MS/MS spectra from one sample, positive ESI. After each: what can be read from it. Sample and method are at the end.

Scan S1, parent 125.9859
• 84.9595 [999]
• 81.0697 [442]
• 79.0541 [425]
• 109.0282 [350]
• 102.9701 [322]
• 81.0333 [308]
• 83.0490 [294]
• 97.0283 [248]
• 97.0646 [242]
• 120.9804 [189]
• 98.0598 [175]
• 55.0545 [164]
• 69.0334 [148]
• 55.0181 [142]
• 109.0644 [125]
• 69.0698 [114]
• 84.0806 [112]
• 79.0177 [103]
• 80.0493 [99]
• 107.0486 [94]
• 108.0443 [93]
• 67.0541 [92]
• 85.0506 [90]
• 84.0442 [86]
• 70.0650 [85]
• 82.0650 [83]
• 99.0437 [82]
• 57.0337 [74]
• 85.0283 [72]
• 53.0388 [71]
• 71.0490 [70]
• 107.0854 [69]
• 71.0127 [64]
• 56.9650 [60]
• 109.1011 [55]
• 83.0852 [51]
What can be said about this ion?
Small ions: 79.0177 C5H3O+. Eluted at 1.9 min.

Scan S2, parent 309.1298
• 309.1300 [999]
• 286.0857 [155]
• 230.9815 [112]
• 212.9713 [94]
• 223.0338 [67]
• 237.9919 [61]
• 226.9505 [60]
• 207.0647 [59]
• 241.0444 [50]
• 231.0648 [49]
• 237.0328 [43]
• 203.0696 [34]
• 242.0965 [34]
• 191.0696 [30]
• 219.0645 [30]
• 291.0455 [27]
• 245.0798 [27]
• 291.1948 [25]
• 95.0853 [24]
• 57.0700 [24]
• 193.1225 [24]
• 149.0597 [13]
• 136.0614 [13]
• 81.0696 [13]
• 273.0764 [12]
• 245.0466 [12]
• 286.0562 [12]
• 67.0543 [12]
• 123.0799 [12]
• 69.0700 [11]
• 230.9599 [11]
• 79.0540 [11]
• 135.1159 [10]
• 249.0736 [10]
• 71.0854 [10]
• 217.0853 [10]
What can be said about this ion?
The ion is C14H22NaO6+. This scan alone may not settle the call. Eluted at 1.9 min.

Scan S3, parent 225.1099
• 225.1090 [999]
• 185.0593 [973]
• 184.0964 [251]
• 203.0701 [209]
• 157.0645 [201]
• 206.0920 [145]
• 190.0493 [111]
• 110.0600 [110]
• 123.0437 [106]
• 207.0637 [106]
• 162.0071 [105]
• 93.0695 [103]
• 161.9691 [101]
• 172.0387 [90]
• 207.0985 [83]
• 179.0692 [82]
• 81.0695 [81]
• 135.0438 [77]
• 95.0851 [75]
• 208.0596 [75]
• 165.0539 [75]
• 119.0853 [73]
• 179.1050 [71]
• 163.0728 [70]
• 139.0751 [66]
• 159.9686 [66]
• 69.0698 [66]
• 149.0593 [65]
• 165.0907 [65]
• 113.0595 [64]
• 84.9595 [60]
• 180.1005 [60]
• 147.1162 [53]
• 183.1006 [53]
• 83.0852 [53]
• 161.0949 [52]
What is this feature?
Ion formula probably C10H18NaO4+. This scan alone may not settle the call. Much of the strong signal is not assigned to this ion. Eluted at 1.9 min.

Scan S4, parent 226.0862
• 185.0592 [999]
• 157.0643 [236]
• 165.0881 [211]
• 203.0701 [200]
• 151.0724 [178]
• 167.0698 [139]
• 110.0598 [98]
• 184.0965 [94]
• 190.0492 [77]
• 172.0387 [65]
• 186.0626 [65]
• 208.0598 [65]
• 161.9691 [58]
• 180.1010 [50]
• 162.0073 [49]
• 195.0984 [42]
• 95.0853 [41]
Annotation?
Ion formula probably C14H12NO2+. This scan alone may not settle the call. (p = 0.76). Eluted at 1.9 min.
Fragment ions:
185.0592 C12H9O2+ (C2H3N lost)
172.0387 C10H6NO2+ (C4H6 lost)
157.0643 C11H9O+ (C3H3NO lost)
110.0598 C6H8NO+

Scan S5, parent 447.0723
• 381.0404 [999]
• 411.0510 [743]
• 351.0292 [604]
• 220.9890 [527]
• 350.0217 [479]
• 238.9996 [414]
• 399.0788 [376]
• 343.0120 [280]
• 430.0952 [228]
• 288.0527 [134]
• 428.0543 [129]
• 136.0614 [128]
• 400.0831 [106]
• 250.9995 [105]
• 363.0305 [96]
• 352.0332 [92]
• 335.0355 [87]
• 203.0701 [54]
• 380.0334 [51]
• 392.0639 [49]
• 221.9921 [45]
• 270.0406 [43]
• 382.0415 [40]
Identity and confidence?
Precursor loses 2 H2O to 411.0510. Small ions: 136.0614 C5H6N5+. Ranked ion formulas (unconfirmed): C20H16N4NaO5S+ (83% of fragment height). Eluted at 1.9 min.

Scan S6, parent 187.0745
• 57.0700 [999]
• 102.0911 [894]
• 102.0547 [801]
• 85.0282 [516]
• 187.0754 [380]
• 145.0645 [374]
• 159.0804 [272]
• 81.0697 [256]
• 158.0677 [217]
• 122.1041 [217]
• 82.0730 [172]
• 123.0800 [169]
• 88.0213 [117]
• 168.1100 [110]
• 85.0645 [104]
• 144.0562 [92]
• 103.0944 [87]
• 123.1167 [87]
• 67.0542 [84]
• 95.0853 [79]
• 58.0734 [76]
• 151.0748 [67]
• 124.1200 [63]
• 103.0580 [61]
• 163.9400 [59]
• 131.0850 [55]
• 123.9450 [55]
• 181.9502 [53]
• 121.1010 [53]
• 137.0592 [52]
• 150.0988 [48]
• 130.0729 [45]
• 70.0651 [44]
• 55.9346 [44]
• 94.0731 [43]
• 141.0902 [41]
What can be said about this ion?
Ion formula probably C12H11O2+. Eluted at 1.9 min.

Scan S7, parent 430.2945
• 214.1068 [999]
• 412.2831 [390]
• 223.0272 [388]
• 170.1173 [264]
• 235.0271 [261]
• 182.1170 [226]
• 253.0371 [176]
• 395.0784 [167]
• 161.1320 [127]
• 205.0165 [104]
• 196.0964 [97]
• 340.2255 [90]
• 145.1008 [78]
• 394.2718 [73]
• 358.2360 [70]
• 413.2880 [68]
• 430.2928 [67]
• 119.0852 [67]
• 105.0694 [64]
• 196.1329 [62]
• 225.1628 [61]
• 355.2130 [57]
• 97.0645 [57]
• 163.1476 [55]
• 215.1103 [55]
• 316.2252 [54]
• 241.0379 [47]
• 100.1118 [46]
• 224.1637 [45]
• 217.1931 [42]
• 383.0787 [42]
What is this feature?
[M+H]+ of C26H39NO4, probably CCC(C)c1c(O)c(C(=O)C2C3C(C)CC(C)CC3C=CC2C2(C)OC2C)c(O)n1C. (p = 0.71). Eluted at 2.0 min.
Fragment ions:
430.2928 precursor
412.2831 C26H38NO3+ (H2O lost)
394.2718 C26H36NO2+ (2 H2O lost)
358.2360 C22H32NO3+ (piece *C1C=CC2CC(C)CC(C)C2C1C(=O)c1c(O)c(C(C)CC)n(C)c1O)
340.2255 C22H30NO2+ (C4H10O2 lost)
316.2252 C20H30NO2+
225.1628 C17H21+
224.1637 C13H22NO2+
214.1068 C10H16NO4+
196.1329 C11H18NO2+
196.0964 C10H14NO3+ (piece *C(=O)c1c(O)c(C(C)CC)n(C)c1O)
182.1170 C10H16NO2+
170.1173 C9H16NO2+ (piece *c1c(O)c(C(C)CC)n(C)c1O)
163.1476 C12H19+
161.1320 C12H17+
145.1008 C11H13+
119.0852 C9H11+
105.0694 C8H9+
100.1118 C6H14N+
97.0645 C6H9O+
Candidates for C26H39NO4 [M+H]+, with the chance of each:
CCC(C)c1c(O)c(C(=O)C2C3C(C)CC(C)CC3C=CC2C2(C)OC2C)c(O)n1C: 0.71
C=C(C(C)O)C1C=CC2CC(C)CC(C)C2C1C(O)=C1C(=O)C(C(C)CC)N(C)C1=O: 0.08
CC1=CC2CC(C)CC(C)C2C(C(=O)C2=C(O)C(C(C)C)N(C)C2=O)C1C1(C)OC1C: 0.03
not listed: 0.18

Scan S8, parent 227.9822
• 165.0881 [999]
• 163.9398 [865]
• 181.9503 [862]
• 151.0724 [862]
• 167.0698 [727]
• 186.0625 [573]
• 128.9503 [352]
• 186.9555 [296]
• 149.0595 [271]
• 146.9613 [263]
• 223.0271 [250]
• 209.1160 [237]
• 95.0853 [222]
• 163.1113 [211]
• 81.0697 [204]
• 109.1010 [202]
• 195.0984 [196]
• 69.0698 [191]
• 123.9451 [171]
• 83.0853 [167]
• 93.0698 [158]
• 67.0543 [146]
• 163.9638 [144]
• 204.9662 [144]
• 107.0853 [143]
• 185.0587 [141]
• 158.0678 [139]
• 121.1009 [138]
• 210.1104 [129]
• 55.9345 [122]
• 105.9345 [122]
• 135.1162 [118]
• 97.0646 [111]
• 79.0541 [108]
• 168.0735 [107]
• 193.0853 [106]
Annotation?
Reads as iron adduct ion (FeC6H8N2O4+). (p = 0.71). Eluted at 2.0 min.

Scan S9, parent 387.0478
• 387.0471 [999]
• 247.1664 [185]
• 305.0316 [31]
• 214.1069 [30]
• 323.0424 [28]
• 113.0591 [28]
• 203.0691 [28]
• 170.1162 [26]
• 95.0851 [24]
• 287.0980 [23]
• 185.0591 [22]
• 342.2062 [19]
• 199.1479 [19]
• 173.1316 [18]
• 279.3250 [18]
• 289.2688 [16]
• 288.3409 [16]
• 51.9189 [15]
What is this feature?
Small ions: 173.1316 C13H17+, 113.0591 C6H9O2+, 95.0851 C7H11+. Eluted at 2.0 min.

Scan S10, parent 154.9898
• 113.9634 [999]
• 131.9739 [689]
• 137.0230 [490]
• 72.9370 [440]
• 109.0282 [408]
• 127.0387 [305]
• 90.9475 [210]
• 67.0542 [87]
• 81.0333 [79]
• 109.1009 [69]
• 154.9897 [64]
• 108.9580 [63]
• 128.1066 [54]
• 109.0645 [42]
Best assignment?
Reads as iron adduct ion (FeC4H7N2O+). (p = 0.93). Eluted at 2.0 min.

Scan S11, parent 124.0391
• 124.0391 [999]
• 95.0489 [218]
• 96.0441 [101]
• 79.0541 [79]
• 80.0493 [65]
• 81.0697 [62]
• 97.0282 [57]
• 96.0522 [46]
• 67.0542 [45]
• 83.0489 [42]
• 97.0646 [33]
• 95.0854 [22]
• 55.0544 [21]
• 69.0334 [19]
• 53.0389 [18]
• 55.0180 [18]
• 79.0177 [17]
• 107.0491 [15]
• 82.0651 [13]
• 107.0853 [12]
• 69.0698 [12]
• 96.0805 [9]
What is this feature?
The ion is C6H6NO2+. Another ion of the same compound would help confirm this. Eluted at 2.0 min.

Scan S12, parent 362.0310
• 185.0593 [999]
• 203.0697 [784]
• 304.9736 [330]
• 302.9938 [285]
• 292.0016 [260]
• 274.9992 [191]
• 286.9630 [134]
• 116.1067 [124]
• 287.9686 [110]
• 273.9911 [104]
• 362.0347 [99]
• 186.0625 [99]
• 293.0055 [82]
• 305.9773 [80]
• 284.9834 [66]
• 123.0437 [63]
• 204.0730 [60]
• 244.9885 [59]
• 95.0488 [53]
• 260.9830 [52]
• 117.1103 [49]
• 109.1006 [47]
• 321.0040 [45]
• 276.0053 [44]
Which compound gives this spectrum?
Small ions: 123.0437 C7H7O2+, 116.1067 C6H14NO+, 95.0488 C6H7O+. Eluted at 2.0 min.

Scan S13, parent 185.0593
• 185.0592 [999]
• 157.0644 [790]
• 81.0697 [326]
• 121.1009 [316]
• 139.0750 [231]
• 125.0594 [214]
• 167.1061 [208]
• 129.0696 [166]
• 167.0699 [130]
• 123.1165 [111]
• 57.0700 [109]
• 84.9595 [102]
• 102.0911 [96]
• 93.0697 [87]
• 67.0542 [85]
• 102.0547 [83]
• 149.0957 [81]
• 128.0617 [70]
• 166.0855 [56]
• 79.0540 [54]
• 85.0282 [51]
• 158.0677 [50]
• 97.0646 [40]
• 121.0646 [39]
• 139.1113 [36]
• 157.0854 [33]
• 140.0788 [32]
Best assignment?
Ion C12H9O2+, likely [M+H]+ of C12H8O2; structure open. Eluted at 2.0 min.

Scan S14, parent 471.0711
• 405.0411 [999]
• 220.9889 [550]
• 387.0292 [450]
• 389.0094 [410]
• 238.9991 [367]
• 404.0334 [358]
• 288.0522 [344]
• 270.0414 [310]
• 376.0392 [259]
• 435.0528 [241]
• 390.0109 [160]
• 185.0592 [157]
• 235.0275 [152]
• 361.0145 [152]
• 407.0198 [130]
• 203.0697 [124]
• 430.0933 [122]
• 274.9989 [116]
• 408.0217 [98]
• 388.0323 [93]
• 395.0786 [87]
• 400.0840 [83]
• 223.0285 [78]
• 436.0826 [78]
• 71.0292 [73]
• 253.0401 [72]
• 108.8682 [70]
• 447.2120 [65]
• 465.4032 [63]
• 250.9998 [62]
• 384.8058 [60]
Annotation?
Likely metal adduct ion. (p = 0.50). Eluted at 2.0 min.

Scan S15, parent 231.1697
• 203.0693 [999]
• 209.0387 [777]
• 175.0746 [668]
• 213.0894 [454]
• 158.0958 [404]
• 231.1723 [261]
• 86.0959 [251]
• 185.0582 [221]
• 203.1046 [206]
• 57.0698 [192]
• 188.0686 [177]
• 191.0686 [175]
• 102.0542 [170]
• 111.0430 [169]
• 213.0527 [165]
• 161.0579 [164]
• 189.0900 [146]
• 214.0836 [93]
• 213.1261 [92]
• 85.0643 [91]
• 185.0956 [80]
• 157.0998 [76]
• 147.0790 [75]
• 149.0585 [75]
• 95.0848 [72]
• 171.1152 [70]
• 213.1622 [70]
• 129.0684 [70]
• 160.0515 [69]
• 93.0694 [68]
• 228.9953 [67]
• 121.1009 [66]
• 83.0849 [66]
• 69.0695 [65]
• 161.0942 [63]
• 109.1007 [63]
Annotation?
Ion formula probably C11H23N2O3+. This scan alone may not settle the call. Eluted at 2.0 min.

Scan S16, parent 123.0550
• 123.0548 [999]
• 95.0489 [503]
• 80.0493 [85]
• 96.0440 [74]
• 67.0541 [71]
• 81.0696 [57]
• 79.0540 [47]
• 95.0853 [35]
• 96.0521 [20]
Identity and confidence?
The ion is C6H7N2O+. Eluted at 2.0 min.

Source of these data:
Species: Alternaria
MS platform: Q Exactive
Study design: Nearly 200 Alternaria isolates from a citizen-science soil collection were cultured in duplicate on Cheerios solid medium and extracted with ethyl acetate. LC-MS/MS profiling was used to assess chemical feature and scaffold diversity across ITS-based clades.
Material: fungal culture extract
Extract: ethyl acetate
Time: 3 weeks
Method: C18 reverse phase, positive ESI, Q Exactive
Data set: Chemical and Genetic Fungal Diversity
Tags: LCMS, ALTERNARIA
